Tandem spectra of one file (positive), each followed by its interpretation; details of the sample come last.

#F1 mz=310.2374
DOMINANT [60-100%]: m/z 310.238 [C18H32NO3+ (precursor)]
MAJOR [25-60%]: m/z 292.227 [C18H30NO2+ (H2O lost)]
MINOR [5-25%]: m/z 107.086 [C8H11+], 125.096 [C8H13O+], 127.112 [C8H15O+], 156.011, 156.077, 175.148 [C13H19+], 193.159 [C13H21O+], 293.230
-> Tentative composition C18H32NO3+. Confidence 0.86. Elutes at 3.5 min.

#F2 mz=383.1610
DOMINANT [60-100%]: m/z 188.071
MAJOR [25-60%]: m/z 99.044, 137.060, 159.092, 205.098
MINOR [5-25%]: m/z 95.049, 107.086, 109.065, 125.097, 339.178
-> Tentative formulas, best first: C21H23N2O5+ (88% of fragment height). Low-mass fragments fit 159.092 C10H11N2+, 137.060 C8H9O2+, 125.097 C8H13O+, 109.065 C7H9O+, 107.086 C8H11+, 99.044 C5H7O2+, 95.049 C6H7O+. Elutes at 3.5 min.

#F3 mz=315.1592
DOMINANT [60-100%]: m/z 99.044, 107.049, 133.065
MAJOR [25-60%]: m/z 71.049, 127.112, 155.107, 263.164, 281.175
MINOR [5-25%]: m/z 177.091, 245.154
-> Tentative formulas, best first: C19H23O4+ (82% of fragment height). If C19H23O4+: main product ions: 245.154 C16H21O2+, 177.091 C11H13O2+, 155.107 C9H15O2+, 133.065 C9H9O+, 127.112 C8H15O+, 107.049 C7H7O+, 99.044 C5H7O2+, 71.049 C4H7O+. Elutes at 3.6 min.

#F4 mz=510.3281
DOMINANT [60-100%]: m/z 89.060 [C4H9O2+], 125.096 [C8H13O+], 189.113 [C9H17O4+], 245.138 [C12H21O5+], 277.216 [C18H29O2+]
MAJOR [25-60%]: m/z 81.070 [C6H9+], 97.101 [C7H13+], 107.086 [C8H11+], 121.101 [C9H13+], 133.086 [C6H13O3+]
-> Likely formula C24H44O10 ([M+NH4]+, ion C24H48NO10+). Confidence 0.82. Elutes at 3.6 min.

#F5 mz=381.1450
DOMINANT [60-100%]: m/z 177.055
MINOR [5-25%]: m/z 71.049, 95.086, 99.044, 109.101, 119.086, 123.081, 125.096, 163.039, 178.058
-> Tentative formulas, best first: C21H21N2O5+ (94% of fragment height). Low-mass fragments fit 125.096 C8H13O+, 123.081 C8H11O+, 119.086 C9H11+, 109.101 C8H13+, 99.044 C5H7O2+, 95.086 C7H11+, 71.049 C4H7O+. Elutes at 3.7 min.

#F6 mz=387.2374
DOMINANT [60-100%]: m/z 125.096 [C8H13O+], 201.047
MAJOR [25-60%]: m/z 97.101 [C7H13+], 107.086 [C8H11+], 183.102 [C10H15O3+], 189.113 [C9H17O4+]
MINOR [5-25%]: m/z 55.055 [C4H7+], 81.070 [C6H9+], 105.070 [C8H9+], 133.086 [C6H13O3+]
-> Tentative composition C20H35O7+. Confidence 0.56. Elutes at 3.9 min.

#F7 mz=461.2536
DOMINANT [60-100%]: m/z 95.049 [C6H7O+]
MAJOR [25-60%]: m/z 59.050 [C3H7O+], 89.060
MINOR [5-25%]: m/z 81.034 [C5H5O+], 95.086 [C7H11+], 96.053, 99.044 [C5H7O2+], 121.065 [C8H9O+], 185.097 [C13H13O+], 186.100
-> Likely formula C26H36O7 ([M+H]+, ion C26H37O7+). Confidence 0.87. Elutes at 4.0 min.

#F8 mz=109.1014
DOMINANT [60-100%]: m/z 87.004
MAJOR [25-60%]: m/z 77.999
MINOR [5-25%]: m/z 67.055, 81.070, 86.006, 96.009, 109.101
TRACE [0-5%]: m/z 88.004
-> Ion formula C8H13+; adduct and structure open. Possibly formed in the source. Some main peaks are unassigned, so the spectrum may be mixed. Elutes at 4.2 min.

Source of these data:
Sample origin: Homo sapiens
MS platform: Q Exactive
Study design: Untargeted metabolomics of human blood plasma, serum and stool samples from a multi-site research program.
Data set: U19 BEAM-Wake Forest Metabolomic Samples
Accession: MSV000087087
